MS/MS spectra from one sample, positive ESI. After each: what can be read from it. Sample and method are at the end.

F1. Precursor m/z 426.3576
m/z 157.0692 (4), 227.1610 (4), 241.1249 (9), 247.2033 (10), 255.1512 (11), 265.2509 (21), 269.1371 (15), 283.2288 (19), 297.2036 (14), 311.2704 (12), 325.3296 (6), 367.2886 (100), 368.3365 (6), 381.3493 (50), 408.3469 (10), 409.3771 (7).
Tentative composition C25H48NO4+. Observed at 19.8 min.

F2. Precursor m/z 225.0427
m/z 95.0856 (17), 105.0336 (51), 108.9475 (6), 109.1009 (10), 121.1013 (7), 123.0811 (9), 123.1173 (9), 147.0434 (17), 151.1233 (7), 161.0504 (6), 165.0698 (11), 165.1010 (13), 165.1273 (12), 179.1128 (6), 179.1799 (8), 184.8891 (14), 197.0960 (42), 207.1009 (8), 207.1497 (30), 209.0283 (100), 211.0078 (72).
Not annotated. Observed at 19.8 min.

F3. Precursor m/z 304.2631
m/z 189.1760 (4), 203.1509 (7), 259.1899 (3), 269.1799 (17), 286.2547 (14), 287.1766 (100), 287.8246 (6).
Composition C20H34NO+; not identified further. This scan alone may not settle the call. Much of the strong signal is not assigned to this ion. Observed at 20.0 min.

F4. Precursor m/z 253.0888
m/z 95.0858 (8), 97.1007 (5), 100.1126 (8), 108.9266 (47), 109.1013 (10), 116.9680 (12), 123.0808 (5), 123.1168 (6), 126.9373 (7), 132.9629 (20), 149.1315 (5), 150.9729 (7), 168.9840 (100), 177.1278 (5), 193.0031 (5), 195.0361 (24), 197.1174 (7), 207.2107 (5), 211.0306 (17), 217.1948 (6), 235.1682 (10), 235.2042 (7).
Fragments with one fitting formula: 123.1168 C9H15+, 123.0808 C8H11O+, 109.1013 C8H13+, 97.1007 C7H13+, 95.0858 C7H11+. Observed at 20.1 min.

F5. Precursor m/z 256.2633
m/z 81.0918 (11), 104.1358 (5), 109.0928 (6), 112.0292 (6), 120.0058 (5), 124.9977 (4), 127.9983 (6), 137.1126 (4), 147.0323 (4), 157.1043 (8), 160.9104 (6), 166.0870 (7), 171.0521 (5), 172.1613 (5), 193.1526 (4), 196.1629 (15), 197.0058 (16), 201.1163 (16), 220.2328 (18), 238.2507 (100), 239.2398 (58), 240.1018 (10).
Tentative composition C16H34NO+. Observed at 20.1 min.

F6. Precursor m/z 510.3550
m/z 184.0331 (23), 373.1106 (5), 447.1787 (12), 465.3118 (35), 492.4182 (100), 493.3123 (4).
Tentative composition C25H53NO7P+. This scan alone may not settle the call. Much of the strong signal is not assigned to this ion. Observed at 20.2 min.

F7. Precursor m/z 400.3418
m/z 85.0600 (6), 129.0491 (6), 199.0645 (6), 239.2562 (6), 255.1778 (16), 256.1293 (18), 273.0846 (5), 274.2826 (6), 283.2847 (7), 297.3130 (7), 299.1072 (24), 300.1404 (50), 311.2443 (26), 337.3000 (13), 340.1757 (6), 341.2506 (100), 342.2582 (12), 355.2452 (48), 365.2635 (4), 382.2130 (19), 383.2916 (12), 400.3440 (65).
Tentative composition C23H46NO4+. Much of the strong signal is not assigned to this ion. Observed at 20.4 min.

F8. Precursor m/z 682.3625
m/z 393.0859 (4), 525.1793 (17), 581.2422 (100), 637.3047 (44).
Neutral losses: C2H7N to 637.3047. Ranked ion formulas (unconfirmed): C31H56NO15+ (100% of fragment height). Assuming C31H56NO15+: fragment formulas: 637.3047 C29H49O15+, 581.2422 C25H41O15+, 525.1793 C21H33O15+. Observed at 21.2 min.

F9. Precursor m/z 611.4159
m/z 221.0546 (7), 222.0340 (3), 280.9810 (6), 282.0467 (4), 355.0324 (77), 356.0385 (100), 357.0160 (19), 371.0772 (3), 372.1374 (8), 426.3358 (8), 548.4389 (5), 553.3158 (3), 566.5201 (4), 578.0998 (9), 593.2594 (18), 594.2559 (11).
Reads as siloxane background ion. This scan alone may not settle the call. Estimated probability 0.93. Observed at 21.2 min.

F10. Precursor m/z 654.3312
m/z 100.9460 (5), 147.8802 (6), 149.8368 (7), 189.2141 (7), 256.7167 (5), 285.8180 (6), 382.8333 (7), 437.5106 (7), 469.0995 (12), 525.1815 (24) C25H35O8P2+, 532.3676 (6), 557.8701 (8), 581.2418 (100) C29H43O8P2+ (C4H11N lost), 582.2313 (8), 617.0923 (6), 637.2996 (16), 644.2101 (7).
Tentative composition C33H54NO8P2+. This spectrum alone may not be enough to confirm it. Estimated probability 0.58. Observed at 21.3 min.
Possible structures for C33H50O8P2 [M+NH4]+ (probability): CC(C)(C)c1ccc(OP2(=O)OCC3(CO2)COP(=O)(Oc2ccc(C(C)(C)C)cc2C(C)(C)C)OC3)c(C(C)(C)C)c1 (30%) | something else (70%)

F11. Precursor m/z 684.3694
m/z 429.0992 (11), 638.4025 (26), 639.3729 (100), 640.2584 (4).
Reads as siloxane background ion. This scan alone may not settle the call. Estimated probability 0.93. Observed at 21.3 min.

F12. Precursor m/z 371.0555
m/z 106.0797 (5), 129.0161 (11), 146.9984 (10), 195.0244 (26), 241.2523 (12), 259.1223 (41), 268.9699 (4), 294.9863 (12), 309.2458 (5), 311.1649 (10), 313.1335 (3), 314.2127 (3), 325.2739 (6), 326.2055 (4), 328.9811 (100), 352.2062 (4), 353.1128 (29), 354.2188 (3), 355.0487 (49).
Reads as metal adduct ion. This scan alone may not settle the call. Estimated probability 0.56. Observed at 22.0 min.

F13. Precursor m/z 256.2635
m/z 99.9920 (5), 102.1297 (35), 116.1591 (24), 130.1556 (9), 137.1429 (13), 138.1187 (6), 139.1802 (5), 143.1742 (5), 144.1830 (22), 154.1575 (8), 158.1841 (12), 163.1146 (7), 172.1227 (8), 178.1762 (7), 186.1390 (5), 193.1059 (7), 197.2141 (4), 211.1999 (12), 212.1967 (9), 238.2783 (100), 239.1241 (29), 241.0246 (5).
Tentative composition C16H34NO+. This scan alone may not settle the call. Much of the strong signal is not assigned to this ion. Observed at 22.2 min.

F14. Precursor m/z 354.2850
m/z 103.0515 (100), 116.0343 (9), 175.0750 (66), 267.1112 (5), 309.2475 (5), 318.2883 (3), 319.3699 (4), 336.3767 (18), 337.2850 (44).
Reads as siloxane background ion. This scan alone may not settle the call. Estimated probability 0.93. Observed at 22.5 min.

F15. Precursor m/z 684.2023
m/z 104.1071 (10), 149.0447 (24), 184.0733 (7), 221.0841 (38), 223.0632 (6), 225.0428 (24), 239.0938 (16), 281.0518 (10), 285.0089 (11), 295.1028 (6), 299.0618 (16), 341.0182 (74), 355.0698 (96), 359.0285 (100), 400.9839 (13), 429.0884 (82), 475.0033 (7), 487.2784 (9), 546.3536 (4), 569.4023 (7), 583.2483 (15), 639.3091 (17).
Reads as siloxane background ion. Estimated probability 0.95. Observed at 22.6 min.

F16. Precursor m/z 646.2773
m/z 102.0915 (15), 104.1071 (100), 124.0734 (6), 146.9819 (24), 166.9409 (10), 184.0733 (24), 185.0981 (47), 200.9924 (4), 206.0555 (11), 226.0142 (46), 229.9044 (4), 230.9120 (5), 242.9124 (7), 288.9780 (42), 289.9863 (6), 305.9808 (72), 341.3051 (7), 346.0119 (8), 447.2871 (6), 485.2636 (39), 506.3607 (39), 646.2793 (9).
Fragments with one fitting formula: 104.1071 C5H14NO+, 102.0915 C5H12NO+. Often a marker: 104.1071 (choline); isomers are possible. Observed at 22.8 min.

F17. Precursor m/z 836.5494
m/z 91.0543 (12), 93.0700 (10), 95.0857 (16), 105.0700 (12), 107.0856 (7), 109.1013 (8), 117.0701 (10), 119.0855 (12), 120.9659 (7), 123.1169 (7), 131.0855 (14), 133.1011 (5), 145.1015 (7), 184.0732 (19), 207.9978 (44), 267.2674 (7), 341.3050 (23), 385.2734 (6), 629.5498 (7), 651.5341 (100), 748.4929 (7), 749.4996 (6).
Fragments with one fitting formula: 145.1015 C11H13+, 133.1011 C10H13+, 131.0855 C10H11+, 123.1169 C9H15+, 119.0855 C9H11+, 117.0701 C9H9+, 109.1013 C8H13+, 107.0856 C8H11+, 105.0700 C8H9+, 95.0857 C7H11+, 93.0700 C7H9+, 91.0543 C7H7+. Observed at 22.8 min.

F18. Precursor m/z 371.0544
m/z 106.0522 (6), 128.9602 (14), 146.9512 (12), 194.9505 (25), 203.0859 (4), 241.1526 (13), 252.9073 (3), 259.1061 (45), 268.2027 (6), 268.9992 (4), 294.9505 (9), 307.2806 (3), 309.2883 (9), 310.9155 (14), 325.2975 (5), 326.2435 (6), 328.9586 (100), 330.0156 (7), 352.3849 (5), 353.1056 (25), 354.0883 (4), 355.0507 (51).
Reads as metal adduct ion. This scan alone may not settle the call. Estimated probability 0.70. Observed at 23.0 min.

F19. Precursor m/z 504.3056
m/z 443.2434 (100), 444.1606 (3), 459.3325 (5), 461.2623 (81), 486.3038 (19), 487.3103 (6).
Composition C23H48NNaO7P+; not identified further. This scan alone may not settle the call. Observed at 23.1 min.

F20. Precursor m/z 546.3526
m/z 361.3091 (6), 441.2579 (3), 483.3171 (8), 487.3199 (100) C26H48O6P+ (H6NNaO lost), 488.3880 (4), 501.3435 (6), 528.3507 (16), 529.3828 (13).
A weak lead: LPC 18:0, C26H54NO7P, [M+Na]+. This scan alone may not settle the call. Estimated probability 0.65. Observed at 23.7 min.

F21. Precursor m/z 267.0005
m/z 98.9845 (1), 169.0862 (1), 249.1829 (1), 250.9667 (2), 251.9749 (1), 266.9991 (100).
Reads as inorganic or metal-containing ion. This scan alone may not settle the call. Estimated probability 0.63. Observed at 23.9 min.

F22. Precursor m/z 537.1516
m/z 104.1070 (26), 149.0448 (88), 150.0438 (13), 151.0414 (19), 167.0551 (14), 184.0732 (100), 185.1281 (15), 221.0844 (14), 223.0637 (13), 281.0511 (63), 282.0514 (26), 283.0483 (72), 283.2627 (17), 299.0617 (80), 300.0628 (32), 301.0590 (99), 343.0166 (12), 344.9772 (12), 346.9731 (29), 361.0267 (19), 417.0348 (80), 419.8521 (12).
Fragments with one fitting formula: 104.1070 C5H14NO+. Often a marker: 104.1070 (choline); isomers are possible. Observed at 23.9 min.

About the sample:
Source: Mus musculus
MS platform: LTQ Orbitrap Velos Pro
Sample: material: lung; method: lipidomics LC-MS/MS positive mode, LTQ Orbitrap Velos Pro; time: 1 days
Project: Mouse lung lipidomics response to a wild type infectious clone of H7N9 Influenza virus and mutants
Tags: omics, lipidomics, H7N9
